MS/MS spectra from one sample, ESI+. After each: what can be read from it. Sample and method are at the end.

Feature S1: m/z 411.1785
{[283.1297,100%] [C16H20NaO3+];[173.0197,63%] [C8H6NaO3+];[301.1014,23%];[411.1781,22%] [C22H28NaO6+ precursor];[299.0860,17%];[300.0944,16%] [C15H17NaO5+•];[173.0557,14%] [C9H10NaO2+];[339.1266,11%];[257.1129,9%] [C14H18NaO3+];[313.2701,7%]}
Call: C22H28NaO6+; most likely C22H28O6 as [M+Na]+. No structure assigned. RT = 4.7 min

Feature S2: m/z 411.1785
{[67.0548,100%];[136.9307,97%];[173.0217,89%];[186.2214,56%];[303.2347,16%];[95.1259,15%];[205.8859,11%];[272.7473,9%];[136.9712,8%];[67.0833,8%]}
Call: Best ion formula, uncertain: C22H28NaO6+. Much of the strong signal is not assigned to this ion. RT = 4.7 min

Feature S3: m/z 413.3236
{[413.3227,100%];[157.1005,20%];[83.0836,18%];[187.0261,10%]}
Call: Best ion formula, uncertain: C22H46NaO5+. This scan alone may not settle the call. RT = 4.7 min

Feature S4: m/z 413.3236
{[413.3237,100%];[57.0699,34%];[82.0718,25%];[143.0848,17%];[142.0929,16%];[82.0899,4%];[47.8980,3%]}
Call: Best ion formula, uncertain: C22H46NaO5+. This scan alone may not settle the call. RT = 4.8 min

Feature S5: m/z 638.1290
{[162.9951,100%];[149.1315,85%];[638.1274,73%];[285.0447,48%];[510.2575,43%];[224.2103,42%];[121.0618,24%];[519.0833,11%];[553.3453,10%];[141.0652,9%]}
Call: By mass alone: 149.1315 C11H17+, 141.0652 C6H9N2O2+. No confident formula. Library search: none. RT = 4.8 min

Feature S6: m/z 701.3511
{[189.0890,100%] [C10H14NaO2+];[143.0852,84%] [C11H11+];[57.0695,74%] [C4H9+];[231.1010,57%] [C14H15O3+];[161.0964,55%] [C11H13O+];[281.0774,43%] [C15H14NaO4+];[391.2465,41%];[333.2015,36%] [C18H30NaO4+];[277.1051,33%];[335.2178,30%] [C18H32NaO4+]}
Call: Best ion formula, uncertain: C36H54NaO12+. RT = 4.8 min

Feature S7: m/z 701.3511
{[701.3499,100%] [C36H54NaO12+ precursor];[541.2747,24%];[641.3273,14%] [C34H50NaO10+];[601.2969,13%];[189.0911,7%] [C12H13O2+];[127.1121,5%] [C8H15O+];[83.0481,5%] [C5H7O+];[589.4783,5%];[237.0901,5%] [C16H13O2+];[497.2144,5%] [C26H34NaO8+]}
Call: [M+Na]+ of C36H54O12; a weak lead is CC=C(C)C(=O)OC1C(C)=C2C(C1OC(=O)CCCCCCC)C(C)(OC(=O)CCC)CC(OC(=O)CCC)C1(O)C2OC(=O)C1(C)O or something close to it. Class: Carboxylic acids and derivatives. RT = 4.8 min.
Structure candidates for C36H54O12 [M+Na]+, most likely first: CC=C(C)C(=O)OC1C(C)=C2C(C1OC(=O)CCCCCCC)C(C)(OC(=O)CCC)CC(OC(=O)CCC)C1(O)C2OC(=O)C1(C)O, p=0.31; CC=C(C)C(=O)OC1C(C)=C2C(C1OC(=O)CCCCCCC)C(C)(OC(C)=O)CC(O)C1(OC(=O)CCCCC)C2OC(=O)C1(C)O, p=0.08; not listed, p=0.61

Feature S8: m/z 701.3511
{[701.3501,100%] [C36H54NaO12+ precursor];[641.3277,18%] [C34H50NaO10+];[541.2751,17%];[387.1414,10%];[601.2979,9%];[469.1835,7%] [C24H30NaO8+];[365.2088,5%];[369.1302,4%];[189.0920,3%];[231.1005,3%] [C14H15O3+]}
Call: C36H54NaO12+; most likely C36H54O12 as [M+Na]+. No structure assigned. RT = 4.9 min.
Structure candidates for C36H54O12 [M+Na]+, most likely first: CC=C(C)C(=O)OC1C(C)=C2C(C1OC(=O)CCCCCCCCC)C(C)(OC(C)=O)CC(OC(=O)CCC)C1(O)C2OC(=O)C1(C)O (in silico), p=0.11; CC=C(C)C(=O)OC1C(C)=C2C(C1OC(=O)CCCCCCC)C(C)(OC(=O)CCC)CC(OC(=O)CCC)C1(O)C2OC(=O)C1(C)O, p=0.09; CC=C(C)C(=O)OC1C(C)=C2C(C1OC(=O)CCCCC(C)CC)C(C)(OC(C)=O)CC(OC(=O)C(C)CC)C1(O)C2OC(=O)C1(C)O, p=0.06; not listed, p=0.74

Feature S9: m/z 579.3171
{[519.2953,100%] [C29H43O8+];[277.1063,93%] [C15H17O5+];[319.1523,54%] [C18H23O5+];[155.1423,49%] [C10H19O+];[365.1583,48%] [C19H25O7+];[217.0860,45%] [C13H13O3+];[259.0953,44%] [C15H15O4+];[143.0843,37%] [C11H11+];[189.0899,35%] [C12H13O2+];[161.0959,35%] [C11H13O+]}
Call: C31H47O10+; most likely C31H46O10 as [M+H]+. No structure assigned. RT = 4.9 min

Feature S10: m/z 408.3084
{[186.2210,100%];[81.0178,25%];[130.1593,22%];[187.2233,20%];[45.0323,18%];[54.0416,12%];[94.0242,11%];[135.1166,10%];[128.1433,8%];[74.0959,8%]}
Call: By mass alone: 135.1166 C10H15+, 130.1593 C8H20N+, 128.1433 C8H18N+, 74.0959 C4H12N+, 45.0323 C2H5O+. Tentative formulas, best first: C24H42NO4+, score 0.29. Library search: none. RT = 4.9 min

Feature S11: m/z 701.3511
{[701.3514,100%] [C36H54NaO12+ precursor];[641.3292,26%];[541.2748,21%];[660.2886,15%];[277.1039,9%] [C13H18NaO5+];[83.0481,8%] [C5H7O+];[217.0846,7%] [C13H13O3+];[642.3292,6%];[659.2820,5%];[387.1405,4%]}
Call: Best ion formula, uncertain: C36H54NaO12+. RT = 4.9 min

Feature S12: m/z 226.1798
{[81.0694,100%] [C6H9+];[67.0530,27%] [C5H7+];[55.0537,26%] [C4H7+];[173.1310,15%] [C13H17+];[131.0854,11%] [C10H11+];[139.1075,10%];[145.1003,9%] [C11H13+];[69.0692,8%] [C5H9+];[99.9692,8%];[121.1000,8%] [C9H13+]}
Call: Best ion formula, uncertain: C13H24NO2+. RT = 4.9 min

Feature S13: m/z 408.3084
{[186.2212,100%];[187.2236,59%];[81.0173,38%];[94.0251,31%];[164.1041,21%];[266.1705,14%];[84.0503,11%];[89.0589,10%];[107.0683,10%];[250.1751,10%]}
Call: By mass alone: 89.0589 C4H9O2+. No confident formula. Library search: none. RT = 5.0 min

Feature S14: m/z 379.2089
{[69.0697,100%] [C5H9+];[363.1927,81%];[147.1154,41%] [C11H15+];[67.0550,39%] [C5H7+];[107.0839,29%];[306.1161,23%];[306.8388,23%];[93.0680,20%];[251.0424,17%];[317.8731,11%]}
Call: C19H32NaO6+; most likely C19H32O6 as [M+Na]+. No structure assigned. This scan alone may not settle the call. RT = 5.0 min

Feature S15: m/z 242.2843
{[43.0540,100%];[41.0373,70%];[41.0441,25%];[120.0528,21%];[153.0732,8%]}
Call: Composition C16H36N+; not identified further. This scan alone may not settle the call. RT = 5.0 min

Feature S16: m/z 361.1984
{[119.0853,100%] [C9H11+];[57.0700,99%] [C4H9+];[123.0782,19%] [C6H12NaO+];[119.1067,19%] [C6H15O2+];[155.1543,13%]}
Call: Best ion formula, uncertain: C19H30NaO5+. RT = 5.0 min

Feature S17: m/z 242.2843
{[57.0688,100%] [C4H9+];[43.0536,95%] [C3H7+];[71.0848,54%] [C5H11+];[55.0525,38%];[85.0625,37%];[107.0488,36%];[67.0452,14%];[156.9408,4%]}
Call: Composition C16H36N+; not identified further. Class: Organonitrogen compounds. This scan alone may not settle the call. RT = 5.0 min

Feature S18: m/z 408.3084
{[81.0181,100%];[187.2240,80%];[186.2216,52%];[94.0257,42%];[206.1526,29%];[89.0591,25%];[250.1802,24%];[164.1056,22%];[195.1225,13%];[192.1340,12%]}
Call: By mass alone: 89.0591 C4H9O2+. Often a marker: 89.0591 (polyethylene glycol unit); isomers are possible. No confident formula. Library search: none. RT = 5.1 min

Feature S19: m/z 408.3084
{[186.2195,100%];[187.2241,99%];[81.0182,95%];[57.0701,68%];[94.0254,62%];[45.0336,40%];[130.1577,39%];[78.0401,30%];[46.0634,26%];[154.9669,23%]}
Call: Best ion formula, uncertain: C24H42NO4+. Another ion of the same compound would help confirm this. Much of the strong signal is not assigned to this ion. RT = 5.1 min

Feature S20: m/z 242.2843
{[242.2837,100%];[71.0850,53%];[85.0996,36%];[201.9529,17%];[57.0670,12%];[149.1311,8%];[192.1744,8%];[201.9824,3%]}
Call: Composition C16H36N+; not identified further. This scan alone may not settle the call. RT = 5.1 min

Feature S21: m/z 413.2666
{[353.2448,100%] [C22H34NaO2+];[83.0102,18%] [C2H4NaO2+];[293.2226,8%];[299.3508,7%];[55.0533,6%] [C4H7+];[109.0977,6%];[149.1273,6%];[411.2634,5%];[353.1385,4%]}
Call: Best ion formula, uncertain: C24H38NaO4+. RT = 5.1 min.
Structure candidates for C24H38O4 [M+Na]+, most likely first: CC(=O)OC1CC2C(C)(C)CCCC2(C)C23CCC(C)(C2)C(OC(C)=O)CC13, p=0.12; not listed, p=0.88

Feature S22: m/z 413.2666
{[83.0095,100%] [C2H4NaO2+];[119.0817,83%];[133.1000,58%] [C10H13+];[119.1050,13%];[323.2038,8%];[133.1228,5%] [C7H17O2+];[83.0576,4%]}
Call: Best ion formula, uncertain: C24H38NaO4+. RT = 5.1 min.
Structure candidates for C24H38O4 [M+Na]+, most likely first: [(4E,18E)-6,17-dioxocyclodocosa-4,18-dien-1-yl] acetate, CC(=O)OC1CCC=CC(=O)CCCCCCCCCCC(=O)C=CCCC1, p=0.14; not listed, p=0.86

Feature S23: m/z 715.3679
{[715.3658,100%] [C37H56NaO12+ precursor];[555.2919,19%];[655.3459,17%];[615.3121,8%];[387.1394,5%] [C19H24NaO7+];[401.1535,5%] [C20H26NaO7+];[237.0889,4%];[483.1969,4%] [C25H32NaO8+];[251.0922,3%] [C13H15O5+];[383.1450,3%] [C20H24NaO6+]}
Call: Best ion formula, uncertain: C37H56NaO12+. RT = 5.1 min

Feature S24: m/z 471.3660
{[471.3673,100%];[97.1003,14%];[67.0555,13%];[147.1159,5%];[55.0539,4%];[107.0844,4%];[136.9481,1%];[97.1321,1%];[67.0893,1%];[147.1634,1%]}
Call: By mass alone: 147.1159 C11H15+, 107.0844 C8H11+, 97.1003 C7H13+, 55.0539 C4H7+. No confident formula. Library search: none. RT = 5.1 min

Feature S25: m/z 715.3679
{[715.3675,100%] [C37H56NaO12+ precursor];[655.3439,22%] [C35H52NaO10+];[555.2932,9%];[231.0998,8%];[483.1956,7%] [C25H32NaO8+];[615.3148,6%];[401.1550,6%] [C20H26NaO7+];[337.1375,4%];[567.2964,4%];[529.3141,4%]}
Call: Best ion formula, uncertain: C37H56NaO12+. RT = 5.2 min

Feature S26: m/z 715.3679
{[189.0888,100%] [C10H14NaO2+];[161.0965,77%] [C11H13O+];[299.0916,64%] [C17H15O5+];[179.1416,59%] [C12H19O+];[169.1012,57%] [C13H13+];[179.0855,57%] [C14H11+];[408.1753,57%];[96.0871,55%];[555.2934,55%];[128.0695,54%]}
Call: Best ion formula, uncertain: C37H56NaO12+. This scan alone may not settle the call. RT = 5.2 min

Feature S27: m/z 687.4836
{[687.4816,100%] [C41H67O8+ precursor];[351.2149,21%] [C20H31O5+];[71.0854,11%] [C5H11+];[407.2421,10%] [C23H35O6+];[95.0851,6%] [C7H11+];[391.2465,4%] [C23H35O5+];[561.3729,4%];[575.5046,4%];[325.2364,4%] [C19H33O4+];[600.4558,4%]}
Call: Best ion formula, uncertain: C41H67O8+. RT = 5.2 min

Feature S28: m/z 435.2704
{[83.0484,100%] [C5H7O+];[337.2734,37%] [C21H37O3+];[435.2701,37%] [C23H40NaO6+ precursor];[361.2323,33%] [C20H34NaO4+];[315.2273,23%] [C19H32NaO2+];[231.1720,20%];[135.0397,17%];[123.1145,15%];[155.0088,15%];[133.1015,14%] [C10H13+]}
Call: C23H40NaO6+; most likely C23H40O6 as [M+Na]+. No structure assigned. This scan alone may not settle the call. RT = 5.2 min

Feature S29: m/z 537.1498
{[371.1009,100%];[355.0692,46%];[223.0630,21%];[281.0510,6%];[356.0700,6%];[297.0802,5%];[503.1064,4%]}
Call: Reads as siloxane background ion. RT = 5.3 min

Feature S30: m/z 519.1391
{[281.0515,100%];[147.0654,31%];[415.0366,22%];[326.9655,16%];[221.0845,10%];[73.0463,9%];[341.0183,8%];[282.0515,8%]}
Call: Reads as siloxane background ion. RT = 5.3 min

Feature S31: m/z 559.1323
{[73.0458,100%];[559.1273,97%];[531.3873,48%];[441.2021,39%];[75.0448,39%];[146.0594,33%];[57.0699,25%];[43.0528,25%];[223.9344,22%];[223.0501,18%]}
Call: By mass alone: 75.0448 C3H7O2+, 57.0699 C4H9+. No confident formula. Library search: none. RT = 5.4 min

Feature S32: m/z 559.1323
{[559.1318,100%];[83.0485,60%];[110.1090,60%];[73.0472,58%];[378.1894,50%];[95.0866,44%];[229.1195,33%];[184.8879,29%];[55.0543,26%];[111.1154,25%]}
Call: By mass alone: 111.1154 C8H15+, 55.0543 C4H7+. No confident formula. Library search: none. RT = 5.4 min

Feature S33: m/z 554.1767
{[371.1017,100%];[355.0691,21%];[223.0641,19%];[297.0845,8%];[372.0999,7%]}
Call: Reads as siloxane background ion. RT = 5.4 min

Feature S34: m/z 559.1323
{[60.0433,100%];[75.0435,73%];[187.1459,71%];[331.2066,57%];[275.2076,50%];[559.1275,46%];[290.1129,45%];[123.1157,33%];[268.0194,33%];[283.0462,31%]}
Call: By mass alone: 123.1157 C9H15+, 75.0435 C3H7O2+, 60.0433 C2H6NO+. No confident formula. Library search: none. RT = 5.4 min

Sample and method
Species: Thapsia garganica
Preparation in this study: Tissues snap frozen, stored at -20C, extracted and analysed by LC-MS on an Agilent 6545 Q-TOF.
Data set: Thapsia Chemical Defense
